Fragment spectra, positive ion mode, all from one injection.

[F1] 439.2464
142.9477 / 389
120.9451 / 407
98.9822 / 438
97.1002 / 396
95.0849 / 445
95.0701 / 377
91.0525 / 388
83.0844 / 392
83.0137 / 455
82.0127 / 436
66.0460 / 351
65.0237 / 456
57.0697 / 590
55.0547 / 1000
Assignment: Low-mass fragments fit 95.0849 C7H11+, 57.0697 C4H9+, 55.0547 C4H7+. Elutes at 0.9 min.

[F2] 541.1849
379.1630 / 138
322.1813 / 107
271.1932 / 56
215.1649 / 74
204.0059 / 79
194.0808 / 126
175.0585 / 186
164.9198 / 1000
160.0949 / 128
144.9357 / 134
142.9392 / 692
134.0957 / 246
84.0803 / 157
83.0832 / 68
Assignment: Low-mass fragments fit 134.0957 C9H12N+, 84.0803 C5H10N+. Often a marker: 84.0803 (lysine or pipecolate immonium); isomers are possible. Elutes at 0.9 min.

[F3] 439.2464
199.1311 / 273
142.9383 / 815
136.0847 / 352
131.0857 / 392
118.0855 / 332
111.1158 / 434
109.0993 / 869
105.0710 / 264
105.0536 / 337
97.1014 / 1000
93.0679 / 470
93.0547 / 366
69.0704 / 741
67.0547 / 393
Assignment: Low-mass fragments fit 97.1014 C7H13+, 69.0704 C5H9+, 67.0547 C5H7+. Elutes at 0.9 min.

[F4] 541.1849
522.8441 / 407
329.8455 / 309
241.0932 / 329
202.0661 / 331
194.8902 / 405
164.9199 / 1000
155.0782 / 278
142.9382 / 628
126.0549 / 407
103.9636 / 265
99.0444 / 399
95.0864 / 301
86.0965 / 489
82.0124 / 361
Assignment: Low-mass fragments fit 99.0444 C5H7O2+, 86.0965 C5H12N+. Often a marker: 86.0965 (leucine or isoleucine immonium); isomers are possible. Elutes at 1.0 min.

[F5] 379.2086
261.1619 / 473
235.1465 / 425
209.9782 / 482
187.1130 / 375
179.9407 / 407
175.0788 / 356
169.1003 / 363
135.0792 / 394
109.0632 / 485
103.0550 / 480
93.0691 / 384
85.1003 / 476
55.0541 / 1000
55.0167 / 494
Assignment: Low-mass fragments fit 103.0550 C8H7+, 85.1003 C6H13+, 55.0541 C4H7+. Elutes at 1.0 min.

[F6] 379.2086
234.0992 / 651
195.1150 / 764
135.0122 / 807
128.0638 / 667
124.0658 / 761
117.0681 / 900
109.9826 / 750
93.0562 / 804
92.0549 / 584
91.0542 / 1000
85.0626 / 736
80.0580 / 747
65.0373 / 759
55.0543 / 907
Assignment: Fragments: 91.0542 C7H7+, 55.0543 C4H7+. Tentative composition C19H32NaO6+. Elutes at 1.0 min.

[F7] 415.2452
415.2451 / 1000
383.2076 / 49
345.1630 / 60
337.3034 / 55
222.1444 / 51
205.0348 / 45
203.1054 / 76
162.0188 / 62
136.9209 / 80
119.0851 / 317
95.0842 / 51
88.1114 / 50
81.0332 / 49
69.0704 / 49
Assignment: Low-mass fragments fit 119.0851 C9H11+, 88.1114 C5H14N+, 69.0704 C5H9+. Ranked ion formulas (unconfirmed): C20H35N2O7+, score 0.38. Elutes at 1.0 min.

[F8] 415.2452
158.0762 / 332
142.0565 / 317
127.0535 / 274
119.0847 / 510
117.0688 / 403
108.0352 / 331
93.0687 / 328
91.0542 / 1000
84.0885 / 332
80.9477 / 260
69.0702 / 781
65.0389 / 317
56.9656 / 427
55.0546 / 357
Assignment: Fragments: 91.0542 C7H7+, 69.0702 C5H9+. Tentative composition C23H36NaO5+. Elutes at 1.0 min.

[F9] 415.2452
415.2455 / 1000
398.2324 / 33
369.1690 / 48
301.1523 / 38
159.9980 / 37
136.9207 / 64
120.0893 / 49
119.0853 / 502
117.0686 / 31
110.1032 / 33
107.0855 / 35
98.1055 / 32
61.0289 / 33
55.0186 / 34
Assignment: Low-mass fragments fit 119.0853 C9H11+, 107.0855 C8H11+, 55.0186 C3H3O+. Ranked ion formulas (unconfirmed): C20H35N2O7+, score 0.13. Elutes at 1.0 min.

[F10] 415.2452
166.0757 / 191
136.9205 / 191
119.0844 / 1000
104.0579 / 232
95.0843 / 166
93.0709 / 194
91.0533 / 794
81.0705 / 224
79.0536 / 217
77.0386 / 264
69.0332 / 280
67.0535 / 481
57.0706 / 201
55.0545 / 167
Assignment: Fragments: 91.0533 C7H7+, 77.0386 C6H5+, 69.0332 C4H5O+, 67.0535 C5H7+. Tentative composition C23H36NaO5+. Confidence 0.56. Elutes at 1.0 min.

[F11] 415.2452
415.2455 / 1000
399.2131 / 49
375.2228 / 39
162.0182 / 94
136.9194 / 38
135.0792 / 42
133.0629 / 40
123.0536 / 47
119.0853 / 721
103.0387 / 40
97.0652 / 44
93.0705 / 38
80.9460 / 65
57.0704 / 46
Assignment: Low-mass fragments fit 119.0853 C9H11+, 97.0652 C6H9O+, 57.0704 C4H9+. Elutes at 1.0 min.

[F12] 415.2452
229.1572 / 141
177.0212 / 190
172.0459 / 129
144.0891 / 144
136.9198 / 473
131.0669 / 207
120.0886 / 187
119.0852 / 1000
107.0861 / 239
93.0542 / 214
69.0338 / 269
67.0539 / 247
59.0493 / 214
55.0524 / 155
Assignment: Low-mass fragments fit 119.0852 C9H11+, 69.0338 C4H5O+, 67.0539 C5H7+. Elutes at 1.0 min.

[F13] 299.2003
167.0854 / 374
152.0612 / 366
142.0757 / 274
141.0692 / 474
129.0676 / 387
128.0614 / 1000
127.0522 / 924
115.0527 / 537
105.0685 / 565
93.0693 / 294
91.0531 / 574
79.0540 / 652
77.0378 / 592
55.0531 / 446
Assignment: Low-mass fragments fit 141.0692 C11H9+, 79.0540 C6H7+, 77.0378 C6H5+. Elutes at 1.0 min.

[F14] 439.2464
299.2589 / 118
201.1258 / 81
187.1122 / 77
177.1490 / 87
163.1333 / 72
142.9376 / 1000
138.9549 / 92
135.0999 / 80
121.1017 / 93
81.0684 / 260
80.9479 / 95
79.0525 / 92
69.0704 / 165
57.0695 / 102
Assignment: Low-mass fragments fit 121.1017 C9H13+, 69.0704 C5H9+, 57.0695 C4H9+. Elutes at 1.0 min.

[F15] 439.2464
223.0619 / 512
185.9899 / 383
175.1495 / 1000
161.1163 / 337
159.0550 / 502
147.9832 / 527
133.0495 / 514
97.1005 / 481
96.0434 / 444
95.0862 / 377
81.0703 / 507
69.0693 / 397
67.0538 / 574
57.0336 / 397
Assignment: Low-mass fragments fit 97.1005 C7H13+, 81.0703 C6H9+, 67.0538 C5H7+. Elutes at 1.0 min.

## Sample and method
Source: Tunicata
MS platform: 6545 Q-TOF LC/MS
Study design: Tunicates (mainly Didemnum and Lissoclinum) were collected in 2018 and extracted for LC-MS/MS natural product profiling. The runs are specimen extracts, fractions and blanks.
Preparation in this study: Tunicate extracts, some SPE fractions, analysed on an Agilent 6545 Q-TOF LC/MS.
Method: Agilent 6545 Q-TOF LC/MS
Material: tunicate
Project: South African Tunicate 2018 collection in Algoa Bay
